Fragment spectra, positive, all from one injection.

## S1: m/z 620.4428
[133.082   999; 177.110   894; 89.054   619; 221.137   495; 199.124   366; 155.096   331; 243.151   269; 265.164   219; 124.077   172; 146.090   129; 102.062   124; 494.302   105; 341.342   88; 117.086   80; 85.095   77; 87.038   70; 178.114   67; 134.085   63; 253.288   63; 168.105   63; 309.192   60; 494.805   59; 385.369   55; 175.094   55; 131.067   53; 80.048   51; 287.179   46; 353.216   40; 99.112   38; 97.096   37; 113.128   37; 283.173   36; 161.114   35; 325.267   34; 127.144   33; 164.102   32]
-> Fragments with one fitting formula: 146.090 C5H12N3O2+, 124.077 C7H10NO+. No formula scored well. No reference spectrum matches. RT 349 s.

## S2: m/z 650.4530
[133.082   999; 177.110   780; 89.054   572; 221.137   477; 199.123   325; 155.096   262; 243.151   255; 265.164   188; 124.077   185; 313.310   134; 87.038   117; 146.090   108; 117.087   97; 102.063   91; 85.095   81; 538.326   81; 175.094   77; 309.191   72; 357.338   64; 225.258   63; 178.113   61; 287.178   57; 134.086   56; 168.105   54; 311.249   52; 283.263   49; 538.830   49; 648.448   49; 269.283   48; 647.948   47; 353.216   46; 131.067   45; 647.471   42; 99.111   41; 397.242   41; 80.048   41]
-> Fragments with one fitting formula: 146.090 C5H12N3O2+, 124.077 C7H10NO+. No formula scored well. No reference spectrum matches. RT 326 s.

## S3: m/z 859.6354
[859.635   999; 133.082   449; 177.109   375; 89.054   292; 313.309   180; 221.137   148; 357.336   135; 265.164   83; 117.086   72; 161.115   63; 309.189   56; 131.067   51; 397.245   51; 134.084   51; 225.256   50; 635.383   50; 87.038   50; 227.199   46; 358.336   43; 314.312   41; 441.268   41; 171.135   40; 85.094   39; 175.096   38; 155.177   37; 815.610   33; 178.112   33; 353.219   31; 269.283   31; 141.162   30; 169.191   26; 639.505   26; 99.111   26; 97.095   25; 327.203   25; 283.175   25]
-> Ion formula probably C44H91O15+. This ion alone may not settle the call. Confidence 0.82. RT 334 s.
Peaks: m/z 859.635 C44H91O15+ precursor; m/z 815.610 C42H87O14+ (loss of C2H4O); m/z 639.505 C34H71O10+; m/z 635.383 C28H59O15+; m/z 441.268 C20H41O10+; m/z 397.245 C18H37O9+; m/z 357.336 C22H45O3+; m/z 327.203 C14H31O8+; m/z 313.309 C20H41O2+; m/z 309.189 C14H29O7+; m/z 283.175 C12H27O7+; m/z 269.283 C18H37O+; m/z 265.164 C12H25O6+; m/z 227.199 C14H27O2+; m/z 225.256 C16H33+; m/z 221.137 C10H21O5+; m/z 177.109 C8H17O4+; m/z 175.096 C8H15O4+; m/z 141.162 C10H21+

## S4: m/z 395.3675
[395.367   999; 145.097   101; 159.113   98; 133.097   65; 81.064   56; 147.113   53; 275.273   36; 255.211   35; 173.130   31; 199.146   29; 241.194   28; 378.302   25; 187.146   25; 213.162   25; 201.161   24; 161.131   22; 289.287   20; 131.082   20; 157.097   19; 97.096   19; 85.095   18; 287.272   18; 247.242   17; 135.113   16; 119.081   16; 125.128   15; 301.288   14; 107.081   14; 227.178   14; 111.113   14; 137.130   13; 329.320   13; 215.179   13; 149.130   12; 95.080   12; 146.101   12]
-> Ion formula probably C29H47+. A better scan would help confirm this. RT 314 s.

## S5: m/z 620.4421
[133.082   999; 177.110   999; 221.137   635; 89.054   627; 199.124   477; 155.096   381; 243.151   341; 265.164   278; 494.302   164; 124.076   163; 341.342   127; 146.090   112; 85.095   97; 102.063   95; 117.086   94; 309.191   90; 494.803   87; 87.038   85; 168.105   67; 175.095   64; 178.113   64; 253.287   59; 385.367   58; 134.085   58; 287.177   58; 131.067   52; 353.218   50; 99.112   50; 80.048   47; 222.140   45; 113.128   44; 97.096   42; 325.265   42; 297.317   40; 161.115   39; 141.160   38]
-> Fragments with one fitting formula: 146.090 C5H12N3O2+, 124.076 C7H10NO+. No formula scored well. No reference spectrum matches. RT 350 s.

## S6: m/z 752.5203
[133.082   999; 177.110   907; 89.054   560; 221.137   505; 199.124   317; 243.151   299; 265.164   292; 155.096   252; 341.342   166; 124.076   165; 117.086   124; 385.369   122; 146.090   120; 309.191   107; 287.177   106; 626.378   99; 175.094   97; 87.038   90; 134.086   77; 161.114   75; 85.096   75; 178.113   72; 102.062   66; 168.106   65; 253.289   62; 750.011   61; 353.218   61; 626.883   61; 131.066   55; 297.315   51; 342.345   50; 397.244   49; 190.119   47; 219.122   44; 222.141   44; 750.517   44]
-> Ion formula probably C40H76NNaO8P+. This ion alone may not settle the call. Confidence 0.65. RT 345 s.
Peaks: m/z 626.378 C31H58NNaO8P+; m/z 397.244 C20H39NaO4P+; m/z 341.342 C22H45O2+; m/z 297.315 C20H41O+; m/z 253.289 C18H37+; m/z 219.122 C10H19O5+; m/z 190.119 C10H17NNaO+; m/z 175.094 C8H15O4+; m/z 124.076 C7H10NO+

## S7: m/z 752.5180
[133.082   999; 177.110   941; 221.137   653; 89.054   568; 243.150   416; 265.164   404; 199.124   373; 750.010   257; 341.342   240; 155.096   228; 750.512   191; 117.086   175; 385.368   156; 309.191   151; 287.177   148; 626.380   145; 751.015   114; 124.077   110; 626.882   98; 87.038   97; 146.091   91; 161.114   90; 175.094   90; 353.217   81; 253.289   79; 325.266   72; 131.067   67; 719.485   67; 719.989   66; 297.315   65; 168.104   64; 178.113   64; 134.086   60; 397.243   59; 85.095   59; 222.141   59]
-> Ion formula probably C40H76NNaO8P+. This ion alone may not settle the call. Confidence 0.61. RT 345 s.
Peaks: m/z 626.380 C31H58NNaO8P+; m/z 397.243 C20H39NaO4P+; m/z 341.342 C22H45O2+; m/z 297.315 C20H41O+; m/z 253.289 C18H37+; m/z 175.094 C8H15O4+

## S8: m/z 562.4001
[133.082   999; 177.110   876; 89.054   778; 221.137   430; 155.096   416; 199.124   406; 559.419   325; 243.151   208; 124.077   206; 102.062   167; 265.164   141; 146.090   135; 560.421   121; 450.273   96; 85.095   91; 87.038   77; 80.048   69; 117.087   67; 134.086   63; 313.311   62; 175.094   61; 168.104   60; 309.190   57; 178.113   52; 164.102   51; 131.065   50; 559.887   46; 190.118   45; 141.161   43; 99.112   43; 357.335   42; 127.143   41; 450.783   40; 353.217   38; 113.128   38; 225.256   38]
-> Fragments with one fitting formula: 146.090 C5H12N3O2+, 124.077 C7H10NO+. No formula scored well. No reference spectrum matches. RT 329 s.

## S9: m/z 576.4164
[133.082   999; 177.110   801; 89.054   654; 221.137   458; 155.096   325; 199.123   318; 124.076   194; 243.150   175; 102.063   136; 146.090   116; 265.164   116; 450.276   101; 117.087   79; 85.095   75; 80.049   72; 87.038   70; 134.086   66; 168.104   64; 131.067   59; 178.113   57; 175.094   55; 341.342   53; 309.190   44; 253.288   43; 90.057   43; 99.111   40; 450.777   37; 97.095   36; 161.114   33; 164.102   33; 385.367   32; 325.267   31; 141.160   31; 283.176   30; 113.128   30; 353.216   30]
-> Fragments with one fitting formula: 146.090 C5H12N3O2+, 124.076 C7H10NO+. No formula scored well. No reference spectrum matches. RT 351 s.

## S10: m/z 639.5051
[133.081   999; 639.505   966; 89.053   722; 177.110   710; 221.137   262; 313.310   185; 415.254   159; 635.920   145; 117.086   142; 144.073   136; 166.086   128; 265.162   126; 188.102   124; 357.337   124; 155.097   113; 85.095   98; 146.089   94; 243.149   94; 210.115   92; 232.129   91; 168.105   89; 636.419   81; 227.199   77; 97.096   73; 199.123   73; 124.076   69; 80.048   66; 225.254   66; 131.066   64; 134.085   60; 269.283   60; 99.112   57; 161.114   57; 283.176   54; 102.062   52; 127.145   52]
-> Ion formula probably C34H71O10+. A better scan would help confirm this. RT 338 s.

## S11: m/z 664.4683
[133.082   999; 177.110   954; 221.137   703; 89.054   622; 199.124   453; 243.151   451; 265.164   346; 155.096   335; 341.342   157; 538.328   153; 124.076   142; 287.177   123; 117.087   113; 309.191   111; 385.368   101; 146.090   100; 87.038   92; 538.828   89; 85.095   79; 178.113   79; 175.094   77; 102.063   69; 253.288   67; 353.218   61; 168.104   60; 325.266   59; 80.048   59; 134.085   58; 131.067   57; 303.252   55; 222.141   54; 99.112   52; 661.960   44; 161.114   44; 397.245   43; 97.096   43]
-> Fragments with one fitting formula: 146.090 C5H12N3O2+, 124.076 C7H10NO+. No formula scored well. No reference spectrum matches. RT 348 s.

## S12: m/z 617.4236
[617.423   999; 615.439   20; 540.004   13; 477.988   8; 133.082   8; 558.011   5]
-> Ion formula probably C33H61O10+. RT 313 s.

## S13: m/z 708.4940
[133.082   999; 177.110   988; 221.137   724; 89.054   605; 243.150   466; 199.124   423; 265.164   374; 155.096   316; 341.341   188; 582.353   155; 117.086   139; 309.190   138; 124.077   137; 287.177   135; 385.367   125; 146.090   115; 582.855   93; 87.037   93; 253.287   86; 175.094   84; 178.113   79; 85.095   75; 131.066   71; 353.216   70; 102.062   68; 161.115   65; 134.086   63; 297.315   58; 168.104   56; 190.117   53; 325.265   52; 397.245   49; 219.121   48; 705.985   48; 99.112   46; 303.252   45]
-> Fragments with one fitting formula: 146.090 C5H12N3O2+, 124.077 C7H10NO+. No formula scored well. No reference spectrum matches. RT 346 s.

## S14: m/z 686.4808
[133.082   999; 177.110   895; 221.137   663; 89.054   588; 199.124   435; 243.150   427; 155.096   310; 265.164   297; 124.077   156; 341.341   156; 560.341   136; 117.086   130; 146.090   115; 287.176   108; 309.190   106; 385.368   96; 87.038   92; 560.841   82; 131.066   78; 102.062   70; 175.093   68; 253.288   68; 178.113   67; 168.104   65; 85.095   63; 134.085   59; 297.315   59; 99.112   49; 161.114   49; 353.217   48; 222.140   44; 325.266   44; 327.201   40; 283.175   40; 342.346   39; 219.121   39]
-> Fragments with one fitting formula: 146.090 C5H12N3O2+, 124.077 C7H10NO+. No formula scored well. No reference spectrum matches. RT 347 s.

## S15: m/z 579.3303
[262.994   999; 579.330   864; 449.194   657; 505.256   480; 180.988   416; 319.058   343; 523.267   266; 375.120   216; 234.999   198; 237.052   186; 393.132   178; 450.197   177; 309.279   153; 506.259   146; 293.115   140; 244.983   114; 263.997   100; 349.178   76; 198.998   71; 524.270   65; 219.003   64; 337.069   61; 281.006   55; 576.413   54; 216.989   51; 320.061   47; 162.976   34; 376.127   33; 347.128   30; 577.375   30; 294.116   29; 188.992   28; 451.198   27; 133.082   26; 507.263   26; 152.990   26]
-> Ion formula probably C28H52O10P+. Confidence 0.67. RT 318 s.
Peaks: m/z 579.330 C28H52O10P+ precursor; m/z 523.267 C24H44O10P+ (loss of C4H8); m/z 505.256 C24H42O9P+ (loss of C4H10O); m/z 449.194 C20H34O9P+; m/z 393.132 C16H26O9P+; m/z 349.178 C16H30O6P+; m/z 337.069 C12H18O9P+; m/z 309.279 C20H37O2+; m/z 244.983 C8H6O7P+; m/z 219.003 C7H8O6P+; m/z 216.989 C7H6O6P+; m/z 198.998 C4H8O7P+; m/z 180.988 C4H6O6P+

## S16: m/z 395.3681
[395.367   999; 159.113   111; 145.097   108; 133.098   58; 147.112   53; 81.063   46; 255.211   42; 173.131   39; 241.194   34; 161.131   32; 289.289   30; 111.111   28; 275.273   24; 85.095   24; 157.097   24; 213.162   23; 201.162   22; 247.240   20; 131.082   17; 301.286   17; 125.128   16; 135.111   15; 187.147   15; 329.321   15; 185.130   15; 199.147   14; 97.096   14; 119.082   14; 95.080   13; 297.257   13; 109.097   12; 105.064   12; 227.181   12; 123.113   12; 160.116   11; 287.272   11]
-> Ion formula probably C29H47+. A better scan would help confirm this. RT 312 s.

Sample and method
Source: Homo sapiens
Instrument: maXis
Clinical group: healthy
Material: skin
Study: DrugMetabolism
